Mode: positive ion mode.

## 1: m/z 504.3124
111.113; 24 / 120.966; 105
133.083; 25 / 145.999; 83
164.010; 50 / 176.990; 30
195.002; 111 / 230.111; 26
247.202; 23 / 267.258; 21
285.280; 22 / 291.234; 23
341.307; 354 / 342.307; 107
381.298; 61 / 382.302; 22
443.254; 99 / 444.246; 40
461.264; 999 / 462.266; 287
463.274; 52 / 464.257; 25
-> Tentatively the lipid LPE 18:0 (C23H48NO7P, [M+Na]+). Estimated probability 0.63. Observed at 2205 s.
Peaks: 120.966 = C2H2O4P+; 195.002 = C3H9NaO6P+; 341.307 = C21H41O3+; 381.298 = C21H42NaO4+; 443.254 = C21H41NaO6P+; 461.264 = C21H43NaO7P+; 463.274 = C21H45NaO7P+

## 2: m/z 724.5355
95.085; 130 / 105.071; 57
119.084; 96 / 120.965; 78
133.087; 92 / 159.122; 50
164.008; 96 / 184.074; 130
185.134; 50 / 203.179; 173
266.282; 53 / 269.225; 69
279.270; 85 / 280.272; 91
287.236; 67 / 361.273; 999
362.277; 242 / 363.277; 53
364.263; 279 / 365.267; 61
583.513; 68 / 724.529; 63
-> Composition C41H75NO7P+; not identified further. This scan alone may not settle the call. Estimated probability 0.97. Observed at 2132 s.
Peaks: 95.085 = C7H11+; 105.071 = C8H9+; 119.084 = C9H11+; 185.134 = C14H17+; 203.179 = C15H23+; 266.282 = C18H36N+; 269.225 = C20H29+; 279.270 = C19H35O+; 287.236 = C20H31O+; 361.273 = C23H37O3+; 724.529 = C41H75NO7P+ precursor

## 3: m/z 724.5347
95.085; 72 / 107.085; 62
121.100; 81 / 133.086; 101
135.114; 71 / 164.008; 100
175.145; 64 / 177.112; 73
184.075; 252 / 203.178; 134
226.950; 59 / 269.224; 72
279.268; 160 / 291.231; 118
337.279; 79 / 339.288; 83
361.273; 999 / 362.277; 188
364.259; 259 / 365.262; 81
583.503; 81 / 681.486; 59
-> C41H75NO7P+; most likely C41H74NO7P as [M+H]+. No structure assigned. Class: Glycerophospholipids. Estimated probability 0.94. Observed at 2151 s.
Peaks: 95.085 = C7H11+; 107.085 = C8H11+; 121.100 = C9H13+; 175.145 = C13H19+; 184.075 = C12H10NO+; 203.178 = C15H23+; 269.224 = C20H29+; 279.268 = C19H35O+; 291.231 = C19H31O2+; 339.288 = C21H39O3+; 361.273 = C23H37O3+; 583.503 = C39H67O3+; 681.486 = C39H70O7P+

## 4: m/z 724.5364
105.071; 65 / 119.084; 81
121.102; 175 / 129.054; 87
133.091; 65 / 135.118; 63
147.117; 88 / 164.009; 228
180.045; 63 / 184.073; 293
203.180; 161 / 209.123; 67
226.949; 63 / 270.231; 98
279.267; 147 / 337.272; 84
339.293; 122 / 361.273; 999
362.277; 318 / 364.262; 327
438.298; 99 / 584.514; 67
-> C41H75NO7P+; most likely C41H74NO7P as [M+H]+. No structure assigned. Class: Glycerophospholipids. Estimated probability 0.95. Observed at 2107 s.
Peaks: 105.071 = C8H9+; 119.084 = C9H11+; 121.102 = C9H13+; 129.054 = C6H9O3+; 135.118 = C10H15+; 147.117 = C11H15+; 164.009 = C4H7NO4P+; 203.180 = C15H23+; 279.267 = C19H35O+; 337.272 = C21H37O3+; 361.273 = C23H37O3+; 438.298 = C21H45NO6P+; 584.514 = C35H71NO3P+

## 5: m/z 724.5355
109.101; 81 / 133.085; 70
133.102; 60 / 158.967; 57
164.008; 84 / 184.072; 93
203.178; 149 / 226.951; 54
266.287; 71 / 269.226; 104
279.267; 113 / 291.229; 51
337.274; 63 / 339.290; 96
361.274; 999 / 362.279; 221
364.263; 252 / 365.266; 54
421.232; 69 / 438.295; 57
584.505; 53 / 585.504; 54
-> C41H75NO7P+; most likely C41H74NO7P as [M+H]+. No structure assigned. This scan alone may not settle the call. Estimated probability 0.88. Observed at 2129 s.
Peaks: 109.101 = C8H13+; 133.102 = C10H13+; 158.967 = CH4O7P+; 184.072 = C5H15NO4P+; 203.178 = C15H23+; 269.226 = C20H29+; 279.267 = C19H35O+; 291.229 = C19H31O2+; 337.274 = C21H37O3+; 339.290 = C21H39O3+; 361.274 = C23H37O3+; 421.232 = C20H38O7P+; 438.295 = C21H45NO6P+; 584.505 = C38H66NO3+

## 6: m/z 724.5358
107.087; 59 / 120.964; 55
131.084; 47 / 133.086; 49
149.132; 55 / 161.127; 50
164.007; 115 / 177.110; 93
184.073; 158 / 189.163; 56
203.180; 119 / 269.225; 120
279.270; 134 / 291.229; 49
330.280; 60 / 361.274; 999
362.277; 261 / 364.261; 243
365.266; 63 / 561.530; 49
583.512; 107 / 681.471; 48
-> Composition C41H75NO7P+; not identified further. Class: Glycerophospholipids. This scan alone may not settle the call. Estimated probability 0.97. Observed at 2141 s.
Peaks: 131.084 = C10H11+; 149.132 = C11H17+; 184.073 = C5H15NO4P+; 189.163 = C14H21+; 203.180 = C15H23+; 269.225 = C20H29+; 279.270 = C19H35O+; 291.229 = C19H31O2+; 330.280 = C22H36NO+; 361.274 = C23H37O3+; 583.512 = C39H67O3+

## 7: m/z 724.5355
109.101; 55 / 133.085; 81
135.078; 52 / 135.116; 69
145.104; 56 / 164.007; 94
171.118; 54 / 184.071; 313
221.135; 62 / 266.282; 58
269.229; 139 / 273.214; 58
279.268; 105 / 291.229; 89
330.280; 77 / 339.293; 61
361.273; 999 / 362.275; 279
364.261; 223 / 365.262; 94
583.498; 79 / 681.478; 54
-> C41H75NO7P+; most likely C41H74NO7P as [M+H]+. No structure assigned. Class: Glycerophospholipids. This scan alone may not settle the call. Estimated probability 0.92. Observed at 2134 s.
Peaks: 109.101 = C8H13+; 135.116 = C10H15+; 171.118 = C13H15+; 184.071 = C5H15NO4P+; 266.282 = C18H36N+; 279.268 = C19H35O+; 291.229 = C19H31O2+; 330.280 = C22H36NO+; 361.273 = C23H37O3+; 681.478 = C39H70O7P+

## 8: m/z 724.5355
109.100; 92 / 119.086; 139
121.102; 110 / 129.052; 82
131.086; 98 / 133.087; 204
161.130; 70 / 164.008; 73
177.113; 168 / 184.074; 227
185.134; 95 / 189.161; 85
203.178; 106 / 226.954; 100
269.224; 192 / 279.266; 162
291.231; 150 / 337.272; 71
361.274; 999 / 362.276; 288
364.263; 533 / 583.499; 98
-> C41H75NO7P+; most likely C41H74NO7P as [M+H]+. No structure assigned. Class: Glycerophospholipids. This scan alone may not settle the call. Estimated probability 0.92. Observed at 2148 s.
Peaks: 109.100 = C8H13+; 119.086 = C9H11+; 121.102 = C9H13+; 131.086 = C10H11+; 161.130 = C12H17+; 185.134 = C14H17+; 203.178 = C15H23+; 269.224 = C20H29+; 279.266 = C19H35O+; 291.231 = C19H31O2+; 337.272 = C21H37O3+; 361.274 = C23H37O3+

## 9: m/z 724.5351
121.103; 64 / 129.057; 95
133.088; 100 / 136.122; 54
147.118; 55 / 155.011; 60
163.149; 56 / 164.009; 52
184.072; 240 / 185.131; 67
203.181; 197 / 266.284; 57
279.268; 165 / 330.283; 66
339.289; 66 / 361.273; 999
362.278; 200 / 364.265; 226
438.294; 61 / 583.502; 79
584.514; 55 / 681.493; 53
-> C41H75NO7P+; most likely C41H74NO7P as [M+H]+. No structure assigned. Class: Glycerophospholipids. Estimated probability 0.95. Observed at 2144 s.
Peaks: 147.118 = C11H15+; 163.149 = C12H19+; 164.009 = C4H7NO4P+; 184.072 = C5H15NO4P+; 185.131 = C14H17+; 203.181 = C15H23+; 266.284 = C18H36N+; 279.268 = C19H35O+; 339.289 = C21H39O3+; 361.273 = C23H37O3+; 438.294 = C21H45NO6P+; 584.514 = C35H71NO3P+

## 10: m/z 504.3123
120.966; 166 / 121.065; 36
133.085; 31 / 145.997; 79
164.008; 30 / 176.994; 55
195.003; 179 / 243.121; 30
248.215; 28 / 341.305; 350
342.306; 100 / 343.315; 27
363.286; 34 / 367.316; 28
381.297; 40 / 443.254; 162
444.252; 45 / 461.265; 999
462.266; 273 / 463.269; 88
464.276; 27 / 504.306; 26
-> Tentatively the lipid LPE 18:0 (C23H48NO7P, [M+Na]+). Estimated probability 0.63. Observed at 2208 s.
Peaks: 145.997 = C2H6NNaO3P+; 341.305 = C21H41O3+; 443.254 = C21H41NaO6P+; 444.252 = C20H40NNaO6P+; 461.265 = C21H43NaO7P+; 504.306 = C23H48NNaO7P+ precursor

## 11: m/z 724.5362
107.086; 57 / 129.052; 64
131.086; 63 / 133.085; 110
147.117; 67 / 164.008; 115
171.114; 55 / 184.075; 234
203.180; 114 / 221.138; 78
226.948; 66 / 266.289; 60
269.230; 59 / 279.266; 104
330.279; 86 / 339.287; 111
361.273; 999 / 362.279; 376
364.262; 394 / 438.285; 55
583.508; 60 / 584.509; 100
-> C41H75NO7P+; most likely C41H74NO7P as [M+H]+. No structure assigned. Class: Glycerophospholipids. Estimated probability 0.95. Observed at 2124 s.
Peaks: 107.086 = C8H11+; 131.086 = C10H11+; 147.117 = C11H15+; 203.180 = C15H23+; 279.266 = C19H35O+; 330.279 = C22H36NO+; 339.287 = C21H39O3+; 361.273 = C23H37O3+; 583.508 = C39H67O3+; 584.509 = C35H71NO3P+

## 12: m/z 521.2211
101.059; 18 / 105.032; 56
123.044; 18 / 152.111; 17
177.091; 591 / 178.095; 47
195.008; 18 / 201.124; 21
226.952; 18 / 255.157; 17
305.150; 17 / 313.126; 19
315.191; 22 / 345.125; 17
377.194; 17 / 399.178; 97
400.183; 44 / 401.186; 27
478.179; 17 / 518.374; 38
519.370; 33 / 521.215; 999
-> C28H34NaO8+; most likely C28H34O8 as [M+Na]+. No structure assigned. Estimated probability 0.70. Observed at 2266 s.
Peaks: 177.091 = C11H13O2+; 521.215 = C28H34NaO8+ precursor

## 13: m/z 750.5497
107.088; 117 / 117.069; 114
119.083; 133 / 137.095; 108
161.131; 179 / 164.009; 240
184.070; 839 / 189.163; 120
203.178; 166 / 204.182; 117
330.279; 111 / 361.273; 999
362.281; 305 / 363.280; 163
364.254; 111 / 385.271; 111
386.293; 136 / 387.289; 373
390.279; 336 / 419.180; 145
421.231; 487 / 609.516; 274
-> Best ion formula, uncertain: C43H77NO7P+. Class: Glycerophospholipids. Estimated probability 0.75. Observed at 2102 s.
Peaks: 117.069 = C9H9+; 119.083 = C9H11+; 137.095 = C9H13O+; 161.131 = C12H17+; 164.009 = C4H7NO4P+; 189.163 = C14H21+; 203.178 = C15H23+; 330.279 = C22H36NO+; 361.273 = C23H37O3+; 387.289 = C25H39O3+; 421.231 = C20H38O7P+

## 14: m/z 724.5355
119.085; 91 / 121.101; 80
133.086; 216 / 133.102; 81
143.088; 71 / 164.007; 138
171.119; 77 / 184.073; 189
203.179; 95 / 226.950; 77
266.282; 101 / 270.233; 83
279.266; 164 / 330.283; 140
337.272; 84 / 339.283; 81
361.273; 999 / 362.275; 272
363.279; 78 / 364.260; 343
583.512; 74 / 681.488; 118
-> Composition C41H75NO7P+; not identified further. Class: Glycerophospholipids. This scan alone may not settle the call. Estimated probability 0.96. Observed at 2137 s.
Peaks: 119.085 = C9H11+; 121.101 = C9H13+; 133.102 = C10H13+; 203.179 = C15H23+; 266.282 = C18H36N+; 279.266 = C19H35O+; 337.272 = C21H37O3+; 361.273 = C23H37O3+; 583.512 = C39H67O3+; 681.488 = C39H70O7P+

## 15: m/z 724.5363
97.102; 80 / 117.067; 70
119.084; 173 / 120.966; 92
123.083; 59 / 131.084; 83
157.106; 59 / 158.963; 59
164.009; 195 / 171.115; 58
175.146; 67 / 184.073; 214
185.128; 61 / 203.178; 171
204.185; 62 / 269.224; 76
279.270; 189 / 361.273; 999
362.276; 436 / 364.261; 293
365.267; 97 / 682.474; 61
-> C41H75NO7P+; most likely C41H74NO7P as [M+H]+. No structure assigned. Class: Glycerophospholipids. Estimated probability 0.95. Observed at 2105 s.
Peaks: 97.102 = C7H13+; 119.084 = C9H11+; 131.084 = C10H11+; 164.009 = C4H7NO4P+; 171.115 = C13H15+; 175.146 = C13H19+; 203.178 = C15H23+; 269.224 = C20H29+; 279.270 = C19H35O+; 361.273 = C23H37O3+; 365.267 = C22H37O4+; 682.474 = C38H69NO7P+

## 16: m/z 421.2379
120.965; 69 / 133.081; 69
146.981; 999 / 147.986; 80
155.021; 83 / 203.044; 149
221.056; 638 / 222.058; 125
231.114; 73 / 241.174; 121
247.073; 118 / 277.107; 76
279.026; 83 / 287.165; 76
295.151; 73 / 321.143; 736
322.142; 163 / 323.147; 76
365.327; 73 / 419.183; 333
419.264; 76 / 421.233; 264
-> Tentatively Tri(butoxyethyl)phosphate, CCCCOCCOP(=O)(OCCOCCCC)OCCOCCCC (C18H39O7P, [M+Na]+). Estimated probability 0.58. Observed at 2109 s.
Possible structures for C18H39O7P [M+Na]+ (probability): Tri(butoxyethyl)phosphate, CCCCOCCOP(=O)(OCCOCCCC)OCCOCCCC, p=0.58; none of these, p=0.42
Peaks: 146.981 = C2H5NaO4P+; 241.174 = C12H26NaO3+; 321.143 = C12H27NaO6P+; 421.233 = C18H39NaO7P+ precursor

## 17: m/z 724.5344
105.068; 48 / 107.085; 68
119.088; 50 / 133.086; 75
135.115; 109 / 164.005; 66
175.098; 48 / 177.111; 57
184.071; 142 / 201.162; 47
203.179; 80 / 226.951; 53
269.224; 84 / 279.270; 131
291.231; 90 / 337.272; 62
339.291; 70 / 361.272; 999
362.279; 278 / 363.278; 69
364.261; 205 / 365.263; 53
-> Best ion formula, uncertain: C41H75NO7P+. Class: Glycerophospholipids. Estimated probability 0.77. Observed at 2163 s.
Peaks: 105.068 = C8H9+; 107.085 = C8H11+; 135.115 = C10H15+; 184.071 = C5H15NO4P+; 201.162 = C15H21+; 203.179 = C15H23+; 269.224 = C20H29+; 279.270 = C19H35O+; 291.231 = C19H31O2+; 337.272 = C21H37O3+; 361.272 = C23H37O3+

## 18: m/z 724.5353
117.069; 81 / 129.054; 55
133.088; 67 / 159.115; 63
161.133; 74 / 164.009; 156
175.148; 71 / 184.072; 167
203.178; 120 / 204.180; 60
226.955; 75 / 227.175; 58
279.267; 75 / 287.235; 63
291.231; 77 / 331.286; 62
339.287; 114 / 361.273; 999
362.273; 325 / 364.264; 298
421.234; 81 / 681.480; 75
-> Best ion formula, uncertain: C41H75NO7P+. Class: Glycerophospholipids. Estimated probability 0.75. Observed at 2127 s.
Peaks: 117.069 = C9H9+; 129.054 = C6H9O3+; 159.115 = C12H15+; 161.133 = C12H17+; 164.009 = C4H7NO4P+; 175.148 = C13H19+; 184.072 = C5H15NO4P+; 203.178 = C15H23+; 279.267 = C19H35O+; 287.235 = C20H31O+; 291.231 = C19H31O2+; 339.287 = C21H39O3+; 361.273 = C23H37O3+; 421.234 = C20H38O7P+; 681.480 = C39H70O7P+

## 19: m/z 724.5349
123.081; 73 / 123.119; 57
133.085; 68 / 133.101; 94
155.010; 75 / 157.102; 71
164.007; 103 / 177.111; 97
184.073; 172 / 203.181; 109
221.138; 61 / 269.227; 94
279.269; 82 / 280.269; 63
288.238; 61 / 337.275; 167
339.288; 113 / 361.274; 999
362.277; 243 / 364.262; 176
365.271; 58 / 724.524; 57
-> Best ion formula, uncertain: C41H75NO7P+. Class: Glycerophospholipids. Estimated probability 0.75. Observed at 2150 s.
Peaks: 123.081 = C8H11O+; 133.101 = C10H13+; 155.010 = C3H8O5P+; 157.102 = C12H13+; 203.181 = C15H23+; 269.227 = C20H29+; 279.269 = C19H35O+; 339.288 = C21H39O3+; 361.274 = C23H37O3+; 724.524 = C41H75NO7P+ precursor

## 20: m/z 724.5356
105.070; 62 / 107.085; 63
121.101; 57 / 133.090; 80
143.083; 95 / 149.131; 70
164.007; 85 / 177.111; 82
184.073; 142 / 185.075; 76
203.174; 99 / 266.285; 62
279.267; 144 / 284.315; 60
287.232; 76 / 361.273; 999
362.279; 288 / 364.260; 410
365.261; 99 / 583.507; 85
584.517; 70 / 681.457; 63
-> C41H75NO7P+; most likely C41H74NO7P as [M+H]+. No structure assigned. This scan alone may not settle the call. Estimated probability 0.92. Observed at 2121 s.
Peaks: 105.070 = C8H9+; 107.085 = C8H11+; 121.101 = C9H13+; 149.131 = C11H17+; 266.285 = C18H36N+; 279.267 = C19H35O+; 361.273 = C23H37O3+; 583.507 = C39H67O3+

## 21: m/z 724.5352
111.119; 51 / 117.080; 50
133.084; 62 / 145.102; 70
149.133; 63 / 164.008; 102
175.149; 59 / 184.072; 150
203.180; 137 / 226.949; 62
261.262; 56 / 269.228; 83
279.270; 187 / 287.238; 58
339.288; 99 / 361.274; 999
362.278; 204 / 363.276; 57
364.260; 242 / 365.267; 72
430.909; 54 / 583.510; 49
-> C41H75NO7P+; most likely C41H74NO7P as [M+H]+. No structure assigned. Class: Glycerophospholipids. This scan alone may not settle the call. Estimated probability 0.92. Observed at 2108 s.
Peaks: 145.102 = C11H13+; 149.133 = C11H17+; 175.149 = C13H19+; 184.072 = C5H15NO4P+; 203.180 = C15H23+; 269.228 = C20H29+; 279.270 = C19H35O+; 287.238 = C20H31O+; 339.288 = C21H39O3+; 361.274 = C23H37O3+; 365.267 = C22H37O4+; 583.510 = C39H67O3+

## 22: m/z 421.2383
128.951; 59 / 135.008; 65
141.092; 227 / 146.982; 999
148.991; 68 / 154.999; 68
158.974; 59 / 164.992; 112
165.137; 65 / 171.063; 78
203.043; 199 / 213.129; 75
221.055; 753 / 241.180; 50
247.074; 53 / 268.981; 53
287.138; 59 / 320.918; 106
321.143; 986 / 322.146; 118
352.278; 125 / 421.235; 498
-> Tentatively Tri(butoxyethyl)phosphate, CCCCOCCOP(=O)(OCCOCCCC)OCCOCCCC or a related isomer (C18H39O7P, [M+Na]+). Estimated probability 0.60. Observed at 2130 s.
Possible structures for C18H39O7P [M+Na]+ (probability): Tri(butoxyethyl)phosphate, CCCCOCCOP(=O)(OCCOCCCC)OCCOCCCC, p=0.47; none of these, p=0.53
Peaks: 141.092 = C8H13O2+; 146.982 = C2H5NaO4P+; 164.992 = C2H7NaO5P+; 203.043 = C6H13NaO4P+; 213.129 = C15H17O+; 241.180 = C14H25O3+; 287.138 = C12H25NaO4P+; 321.143 = C12H27NaO6P+; 421.235 = C18H39NaO7P+ precursor

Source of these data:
Source: Homo sapiens
Instrument: maXis
Method: maXis instrument, HPLC
Material: sputum
Clinical group: cystic fibrosis
Project: CF sputum HPLC CF v non-CF maxis
Repository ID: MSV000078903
